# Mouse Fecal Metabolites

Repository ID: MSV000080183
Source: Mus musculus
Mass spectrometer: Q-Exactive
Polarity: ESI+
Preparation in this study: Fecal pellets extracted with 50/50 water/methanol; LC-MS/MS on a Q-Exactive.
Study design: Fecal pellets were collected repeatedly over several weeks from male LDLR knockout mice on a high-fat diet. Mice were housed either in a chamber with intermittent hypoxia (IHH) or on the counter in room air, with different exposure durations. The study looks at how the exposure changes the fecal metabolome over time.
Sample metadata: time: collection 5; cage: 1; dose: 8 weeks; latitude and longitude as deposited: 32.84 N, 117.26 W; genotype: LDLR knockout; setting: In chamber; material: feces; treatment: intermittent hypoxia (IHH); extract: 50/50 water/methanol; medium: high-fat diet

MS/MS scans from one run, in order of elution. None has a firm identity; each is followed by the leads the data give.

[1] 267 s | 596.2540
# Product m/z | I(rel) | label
107.085 | 0.10 | C8H11+
119.086 | 0.08 | C9H11+
126.022 | 1.00 | C2H8NO3S+
147.117 | 0.11 | C11H15+
149.132 | 0.08 | C11H17+
159.117 | 0.12 | C12H15+
161.132 | 0.11 | C12H17+
175.148 | 0.09 | C13H19+
180.102 | 0.13 | C10H14NO2+
185.133 | 0.08 | C14H17+
199.148 | 0.15 | C15H19+
201.164 | 0.18 | C15H21+
208.064 | 0.30 | C7H14NO4S+
209.133 | 0.22 | C16H17+
213.164 | 0.14 | C16H21+
215.179 | 0.14 | C16H23+
227.143 | 0.21 | C16H19O+
227.183 | 0.11 | C14H27S+
319.242 | 0.30 | C24H31+
337.252 | 0.60 | C24H33O+
338.255 | 0.17 | 
339.268 | 0.13 | C24H35O+
462.267 | 0.83 | 
463.270 | 0.29 | 
464.283 | 0.99 | C22H42NO9+ (loss of C4H4OS2)
465.286 | 0.14 | 
480.277 | 0.10 | 
482.294 | 0.08 | C22H44NO10+ (loss of C4H2S2)
ID: Tentatively 3-Sulfocholyltaurine, CC(CCC(=O)NCCS(=O)(=O)O)C1CCC2C3C(O)CC4CC(OS(=O)(=O)O)CCC4(C)C3CC(O)C12C or a related isomer (C26H45NO10S2, [M+H]+). Likely class: Steroids and steroid derivatives. (p = 0.52).
Structure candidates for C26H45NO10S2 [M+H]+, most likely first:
  3-Sulfocholyltaurine, CC(CCC(=O)NCCS(=O)(=O)O)C1CCC2C3C(O)CC4CC(OS(=O)(=O)O)CCC4(C)C3CC(O)C12C, p=0.18
  CC(CCC(=O)NCCS(=O)(=O)O)C1CCC2C3C(OS(=O)(=O)O)CC4CC(O)CCC4(C)C3CC(O)C12C, p=0.09
  CC(CCC(=O)NCCS(=O)(=O)O)C1CCC2C3C(OS(=O)(=O)O)C(O)C4CC(O)CCC4(C)C3CCC12C, p=0.05
  other, p=0.68

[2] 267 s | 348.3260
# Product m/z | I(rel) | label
58.066 | 0.16 | C3H8N+
67.055 | 0.02 | 
81.071 | 0.05 | C6H9+
83.086 | 0.02 | 
91.054 | 0.45 | C7H7+
92.058 | 0.03 | 
93.071 | 0.03 | C7H9+
95.086 | 0.04 | C7H11+
107.086 | 0.02 | 
109.102 | 0.03 | C8H13+
121.102 | 0.04 | 
123.118 | 0.03 | 
126.024 | 0.04 | 
133.102 | 0.02 | 
135.118 | 0.02 | 
147.118 | 0.01 | 
149.097 | 0.01 | 
256.263 | 0.23 | C16H34NO+ (loss of C7H8)
257.270 | 0.06 | 
277.216 | 0.07 | 
279.235 | 0.03 | 
285.186 | 0.01 | 
303.197 | 0.02 | 
331.194 | 0.02 | 
348.326 | 1.00 | C23H42NO+ (precursor)
ID: Ion C23H42NO+, likely [M]+ of C23H42NO; structure open. (p = 0.89).
Structure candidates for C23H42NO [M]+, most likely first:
  C[N+](C)(CCCCCCCCCCCCCCO)Cc1ccccc1 (in silico), p=0.18
  other, p=0.82

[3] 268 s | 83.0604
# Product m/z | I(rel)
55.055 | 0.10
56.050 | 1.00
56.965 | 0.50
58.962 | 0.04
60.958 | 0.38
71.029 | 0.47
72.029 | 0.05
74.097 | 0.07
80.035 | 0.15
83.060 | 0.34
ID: Composition C4H7N2+; not identified further. This scan alone may not settle the call. Much of the strong signal is not assigned to this ion.

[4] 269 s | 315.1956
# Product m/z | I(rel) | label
60.045 | 0.20 | 
67.055 | 0.12 | C5H7+
81.070 | 0.17 | C6H9+
93.070 | 0.12 | C7H9+
95.085 | 0.17 | C7H11+
107.087 | 0.12 | 
109.101 | 0.15 | C8H13+
119.087 | 0.09 | 
121.101 | 0.13 | C9H13+ (loss of C11H14O3)
124.077 | 0.09 | 
133.103 | 0.08 | 
145.101 | 0.12 | C11H13+ (loss of C9H14O3)
147.081 | 0.14 | C10H11O+ (loss of C10H16O2)
149.096 | 0.13 | C10H13O+ (loss of C10H14O2)
159.119 | 0.09 | 
161.096 | 0.12 | C11H13O+ (loss of C9H14O2)
180.102 | 0.70 | 
185.135 | 0.09 | 
187.115 | 0.10 | 
213.127 | 0.19 | C15H17O+ (loss of C5H10O2)
240.055 | 0.16 | 
251.179 | 0.20 | C19H23+ (loss of CH2O2 + H2O)
253.196 | 0.12 | C19H25+ (loss of CH2O3)
269.190 | 0.36 | C19H25O+ (loss of CH2O2)
270.197 | 0.08 | C19H26O+•
271.210 | 0.08 | 
297.185 | 0.13 | C20H25O2+ (loss of H2O)
315.195 | 1.00 | C20H27O3+ (precursor)
ID: Composition C20H27O3+; not identified further. (p = 0.99)

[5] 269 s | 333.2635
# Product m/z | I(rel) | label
57.070 | 0.40 | C4H9+
67.055 | 0.51 | C5H7+
69.070 | 0.28 | C5H9+
81.070 | 0.76 | C6H9+
85.065 | 0.25 | C5H9O+
85.101 | 0.24 | C6H13+
91.055 | 0.14 | C7H7+
93.070 | 0.25 | C7H9+
95.085 | 0.69 | C7H11+
107.086 | 0.23 | C8H11+
109.101 | 0.54 | C8H13+
113.096 | 0.41 | C7H13O+
119.087 | 0.14 | 
121.101 | 0.39 | C9H13+
123.117 | 0.30 | C9H15+
127.112 | 0.29 | C8H15O+
133.101 | 0.27 | C10H13+
135.117 | 0.37 | C10H15+ (loss of C8H22O5)
139.112 | 0.15 | C9H15O+ (loss of C9H22O4)
147.117 | 0.25 | C11H15+ (loss of C7H22O5)
149.133 | 0.14 | C11H17+ (loss of C7H20O5)
169.124 | 0.14 | 
187.135 | 0.25 | 
269.190 | 0.17 | 
279.231 | 1.00 | C18H31O2+ (loss of 3 H2O)
280.234 | 0.29 | 
287.200 | 0.16 | 
315.200 | 0.27 | 
ID: Ion C18H37O5+, likely [M+H]+ of C18H36O5; structure open. (p = 0.97).
Structure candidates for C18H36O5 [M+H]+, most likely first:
  9,11,12-trihydroxyoctadecanoic acid, CCCCCCC(O)C(O)CC(O)CCCCCCCC(=O)O, p=0.09
  10,11,12-trihydroxyoctadecanoic acid, CCCCCCC(O)C(O)C(O)CCCCCCCCC(=O)O, p=0.06
  9,10,12-trihydroxyoctadecanoic acid, CCCCCCC(O)CC(O)C(O)CCCCCCCC(=O)O, p=0.05
  other, p=0.80

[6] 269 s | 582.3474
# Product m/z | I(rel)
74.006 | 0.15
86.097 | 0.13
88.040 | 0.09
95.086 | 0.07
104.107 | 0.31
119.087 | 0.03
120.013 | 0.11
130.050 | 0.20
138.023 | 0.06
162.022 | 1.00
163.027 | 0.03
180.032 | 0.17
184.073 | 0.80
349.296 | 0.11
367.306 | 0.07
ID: Small ions: 130.050 C5H8NO3+, 104.107 C5H14NO+, 95.086 C7H11+, 88.040 C3H6NO2+, 86.097 C5H12N+. Possible markers: 104.107 (choline).

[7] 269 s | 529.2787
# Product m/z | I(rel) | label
67.055 | 0.04 | 
81.071 | 0.04 | 
93.071 | 0.04 | 
95.086 | 0.06 | C7H11+
97.102 | 0.04 | C7H13+
107.086 | 0.05 | C8H11+
109.102 | 0.05 | C8H13+
119.086 | 0.06 | C9H11+
121.102 | 0.04 | C9H13+
126.023 | 0.05 | 
133.102 | 0.04 | C10H13+
135.118 | 0.03 | 
145.103 | 0.14 | 
159.119 | 0.05 | 
161.134 | 0.04 | 
165.092 | 0.03 | 
173.135 | 0.05 | 
197.081 | 1.00 | C10H13O4+
198.087 | 0.13 | 
298.113 | 0.03 | 
379.306 | 0.04 | 
395.295 | 0.22 | 
397.318 | 0.10 | 
411.197 | 0.17 | C25H31O3S+ (loss of C2H14O5)
413.305 | 0.44 | 
414.314 | 0.09 | 
415.324 | 0.09 | 
429.214 | 0.09 | 
ID: Ion formula probably C27H45O8S+. This scan alone may not settle the call. (p = 0.70)

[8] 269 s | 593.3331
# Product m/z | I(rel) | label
124.076 | 0.10 | C7H10NO+
180.102 | 1.00 | C10H14NO2+
181.105 | 0.10 | 
303.169 | 0.38 | C17H23N2O3+
304.172 | 0.07 | 
ID: [M+H]+ of C33H44N4O6; best candidate, uncertain: Urobilinogen, CCC1=C(C)C(Cc2[nH]c(Cc3[nH]c(CC4NC(=O)C(C)=C4CC)c(C)c3CCC(=O)O)c(CCC(=O)O)c2C)NC1=O. (p = 0.65).
Structure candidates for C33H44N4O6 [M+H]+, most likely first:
  Urobilinogen, CCC1=C(C)C(Cc2[nH]c(Cc3[nH]c(CC4NC(=O)C(C)=C4CC)c(C)c3CCC(=O)O)c(CCC(=O)O)c2C)NC1=O, p=0.65
  CCC1=C(C)C(Cc2[nH]c(Cc3[nH]c(CC4NC(=O)C(CC)=C4C)c(C)c3CCC(=O)O)c(CCC(=O)O)c2C)NC1=O, p=0.06
  other, p=0.29

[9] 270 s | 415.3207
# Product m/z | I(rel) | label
81.070 | 0.20 | C6H9+
93.070 | 0.10 | C7H9+
95.085 | 0.24 | C7H11+
97.101 | 0.14 | C7H13+
105.070 | 0.16 | C8H9+
107.085 | 0.20 | C8H11+
109.101 | 0.17 | C8H13+
119.086 | 0.13 | C9H11+
121.101 | 0.16 | C9H13+
133.101 | 0.16 | C10H13+
135.117 | 0.14 | C10H15+
145.101 | 0.19 | C11H13+
147.117 | 0.18 | C11H15+
149.133 | 0.11 | C11H17+
159.117 | 0.20 | C12H15+
161.132 | 0.19 | C12H17+
173.133 | 0.11 | C13H17+
175.148 | 0.10 | C13H19+
199.148 | 0.10 | C15H19+
201.164 | 0.10 | C15H21+
213.164 | 0.18 | C16H21+
215.179 | 0.14 | C16H23+
227.179 | 0.13 | C17H23+ (loss of C10H20O3)
241.195 | 0.10 | C18H25+ (loss of C9H18O3)
255.210 | 0.15 | C19H27+ (loss of C8H16O3)
397.310 | 1.00 | C27H41O2+ (loss of H2O)
398.313 | 0.36 | 
415.320 | 0.34 | C27H43O3+ (precursor)
ID: Ion C27H43O3+, likely [M+H-2H2O]+ of C27H46O5; structure open. Likely class: Steroids and steroid derivatives. (p = 0.88).
Structure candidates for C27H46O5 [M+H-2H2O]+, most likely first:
  1beta,3alpha,7alpha-trihydroxy-5beta-cholestan-26-oic acid, CC(CCCC(C)C1CCC2C3C(O)CC4CC(O)CC(O)C4(C)C3CCC12C)C(=O)O, p=0.09
  CC(CCCC(C)C1CC(O)C2C3C(O)CC4CC(O)CCC4(C)C3CCC12C)C(=O)O, p=0.05
  trihydroxycholestanoic acid, CC(CCCC(C)C1CCC2C3C(O)CC4CC(O)CCC4(C)C3CC(O)C12C)C(=O)O, p=0.03
  CC(CCCC(C)C1C(O)CC2C3C(O)CC4CC(O)CCC4(C)C3CCC21C)C(=O)O, p=0.03
  other, p=0.80

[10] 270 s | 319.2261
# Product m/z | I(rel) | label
69.071 | 0.13 | C5H9+
81.071 | 0.17 | C6H9+
83.086 | 0.14 | C6H11+
93.071 | 0.12 | C7H9+
95.087 | 0.15 | C7H11+
105.071 | 0.12 | 
107.087 | 0.18 | 
109.103 | 0.44 | 
119.087 | 0.10 | 
121.103 | 0.12 | 
123.117 | 0.38 | C9H15+ (loss of C11H16O3)
133.101 | 0.22 | C10H13+ (loss of C10H18O3)
135.117 | 0.13 | C10H15+ (loss of C10H16O3)
147.119 | 0.30 | 
151.114 | 0.24 | 
159.117 | 0.16 | C12H15+ (loss of C8H16O3)
163.112 | 0.14 | C11H15O+ (loss of C9H16O2)
165.092 | 0.12 | C10H13O2+ (loss of C10H18O)
173.133 | 0.13 | C13H17+ (loss of C7H14O3)
193.126 | 0.21 | 
199.148 | 0.17 | C15H19+ (loss of C5H12O3)
217.126 | 0.10 | 
255.215 | 0.69 | 
256.214 | 0.18 | 
273.221 | 1.00 | C19H29O+ (loss of CH2O2)
274.229 | 0.25 | C19H30O+•
301.215 | 0.45 | C20H29O2+ (loss of H2O)
302.218 | 0.14 | 
ID: Ion C20H31O3+, likely [M+H]+ of C20H30O3; structure open. Likely class: Prenol lipids. (p = 0.81).
Structure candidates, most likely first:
  Isosteviol, CC12CCC3C(CCC4C(C)(C(=O)O)CCCC34C)(CC1=O)C2 as [M+H]+, p=0.12
  Steviol, C=C1CC23CCC4C(C)(C(=O)O)CCCC4(C)C2CCC1(O)C3 as [M+H]+, p=0.09
  C=C1CCC2C(C)(C(=O)O)CCCC2(C)C1CCC(=CCO)CO as [M+H-H2O]+, p=0.07
  CC(C)C1=CC2(O)CCC3C(C)(C)CCCC34C(=O)OC24CC1 as [M+H]+, p=0.05
  other, p=0.67

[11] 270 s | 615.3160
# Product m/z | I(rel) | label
59.050 | 0.07 | C3H7O+
117.091 | 0.03 | 
146.058 | 0.10 | C7H9NNaO+
188.068 | 0.04 | 
190.084 | 0.04 | C9H13NNaO2+
202.084 | 0.85 | C10H13NNaO2+
203.087 | 0.07 | 
281.161 | 0.04 | 
313.151 | 1.00 | 
314.154 | 0.16 | 
315.166 | 0.09 | 
325.151 | 0.34 | 
326.155 | 0.06 | 
463.271 | 0.04 | 
615.315 | 0.07 | C33H44N4NaO6+ (precursor)
ID: [M+Na]+ of C33H44N4O6, probably Urobilinogen, CCC1=C(C)C(Cc2[nH]c(Cc3[nH]c(CC4NC(=O)C(C)=C4CC)c(C)c3CCC(=O)O)c(CCC(=O)O)c2C)NC1=O. Likely class: Tetrapyrroles and derivatives. (p = 0.72).
Structure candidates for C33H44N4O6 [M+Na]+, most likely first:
  Urobilinogen, CCC1=C(C)C(Cc2[nH]c(Cc3[nH]c(CC4NC(=O)C(C)=C4CC)c(C)c3CCC(=O)O)c(CCC(=O)O)c2C)NC1=O, p=0.72
  CCC1=C(C)C(Cc2[nH]c(Cc3[nH]c(CC4NC(=O)C(CC)=C4C)c(C)c3CCC(=O)O)c(CCC(=O)O)c2C)NC1=O, p=0.08
  other, p=0.20

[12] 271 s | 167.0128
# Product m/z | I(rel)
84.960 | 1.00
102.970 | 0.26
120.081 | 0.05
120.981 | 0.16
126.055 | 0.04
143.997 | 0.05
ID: Likely inorganic or metal-containing ion. (p = 0.80)

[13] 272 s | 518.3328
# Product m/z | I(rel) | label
81.071 | 0.07 | C6H9+
93.071 | 0.06 | C7H9+
95.086 | 0.09 | C7H11+
105.071 | 0.04 | C8H9+
107.085 | 0.07 | C8H11+
109.102 | 0.06 | 
121.103 | 0.05 | 
126.022 | 0.11 | C2H8NO3S+
133.102 | 0.03 | 
135.118 | 0.04 | 
145.102 | 0.04 | 
147.118 | 0.05 | 
148.004 | 0.11 | 
159.119 | 0.06 | 
161.134 | 0.05 | 
175.151 | 0.06 | C10H23S+
180.104 | 0.07 | C7H18NO2S+
367.306 | 0.05 | 
385.316 | 0.07 | 
413.235 | 0.08 | 
431.257 | 0.05 | 
449.257 | 0.16 | C25H39NO4S+•
450.269 | 0.05 | C25H40NO4S+ (loss of C5H8)
464.291 | 0.06 | 
465.291 | 0.04 | C26H43NO4S+•
467.270 | 0.15 | 
468.281 | 0.06 | 
518.327 | 1.00 | C30H48NO4S+ (precursor)
ID: Ion formula probably C30H48NO4S+. This scan alone may not settle the call. (p = 0.73)

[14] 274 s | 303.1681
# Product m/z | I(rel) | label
124.076 | 0.22 | C7H10NO+ (loss of C10H13NO2)
138.091 | 0.03 | 
161.060 | 0.05 | C10H9O2+ (loss of C7H14N2O)
180.102 | 1.00 | C10H14NO2+ (loss of C7H9NO)
181.105 | 0.12 | 
303.169 | 0.03 | C17H23N2O3+ (precursor)
ID: Ion formula probably C17H23N2O3+. (p = 0.53)

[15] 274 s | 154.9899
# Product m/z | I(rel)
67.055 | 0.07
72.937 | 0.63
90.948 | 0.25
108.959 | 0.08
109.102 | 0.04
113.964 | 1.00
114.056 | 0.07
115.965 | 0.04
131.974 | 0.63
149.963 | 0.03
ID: Likely inorganic or metal-containing ion. (p = 0.80)

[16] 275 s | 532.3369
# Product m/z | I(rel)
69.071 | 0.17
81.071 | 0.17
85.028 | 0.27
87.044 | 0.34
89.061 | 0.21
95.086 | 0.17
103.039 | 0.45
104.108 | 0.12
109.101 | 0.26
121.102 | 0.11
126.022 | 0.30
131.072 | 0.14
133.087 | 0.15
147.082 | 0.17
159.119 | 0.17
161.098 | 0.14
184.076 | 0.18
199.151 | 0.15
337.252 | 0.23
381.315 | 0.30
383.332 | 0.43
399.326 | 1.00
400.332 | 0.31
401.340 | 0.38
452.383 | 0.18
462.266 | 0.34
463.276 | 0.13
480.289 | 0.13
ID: Losses from the precursor: SO3 to 452.383. Small ions: 109.101 C8H13+, 104.108 C5H14NO+, 103.039 C4H7O3+, 95.086 C7H11+, 89.061 C4H9O2+, 87.044 C4H7O2+, 85.028 C4H5O2+, 81.071 C6H9+, 69.071 C5H9+. Possible markers: 89.061 (polyethylene glycol unit).

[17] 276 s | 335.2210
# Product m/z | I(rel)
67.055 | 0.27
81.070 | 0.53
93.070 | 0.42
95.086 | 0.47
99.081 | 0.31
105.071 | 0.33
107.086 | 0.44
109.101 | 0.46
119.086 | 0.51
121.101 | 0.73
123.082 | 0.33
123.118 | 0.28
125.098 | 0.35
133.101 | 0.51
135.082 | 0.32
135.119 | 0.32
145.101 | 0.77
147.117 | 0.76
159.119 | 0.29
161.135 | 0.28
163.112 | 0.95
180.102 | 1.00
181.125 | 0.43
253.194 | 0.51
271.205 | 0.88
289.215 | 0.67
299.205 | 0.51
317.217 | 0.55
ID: Losses from the precursor: CH2O2 to 289.215, CH2O2 + H2O to 271.205. Small ions: 147.117 C11H15+, 145.101 C11H13+, 133.101 C10H13+, 121.101 C9H13+, 119.086 C9H11+, 109.101 C8H13+, 107.086 C8H11+, 105.071 C8H9+, 99.081 C6H11O+, 95.086 C7H11+, 93.070 C7H9+, 81.070 C6H9+, 67.055 C5H7+.

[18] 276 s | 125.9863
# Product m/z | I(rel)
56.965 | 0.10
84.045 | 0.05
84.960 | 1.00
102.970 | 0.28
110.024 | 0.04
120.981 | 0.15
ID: Reads as calcium adduct ion (CaC3H4NO2+). (p = 0.65)

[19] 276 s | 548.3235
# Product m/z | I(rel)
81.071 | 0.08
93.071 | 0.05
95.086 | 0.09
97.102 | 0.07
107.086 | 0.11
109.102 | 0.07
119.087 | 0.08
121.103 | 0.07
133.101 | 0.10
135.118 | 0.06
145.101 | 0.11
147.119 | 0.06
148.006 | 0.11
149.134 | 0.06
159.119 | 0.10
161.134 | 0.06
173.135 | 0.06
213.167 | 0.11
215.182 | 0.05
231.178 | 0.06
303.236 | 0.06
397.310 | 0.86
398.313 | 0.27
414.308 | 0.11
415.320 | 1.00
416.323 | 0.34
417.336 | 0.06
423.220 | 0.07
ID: Ion C27H50NO8S+, likely [M+NH4]+ of C27H46O8S; structure open.
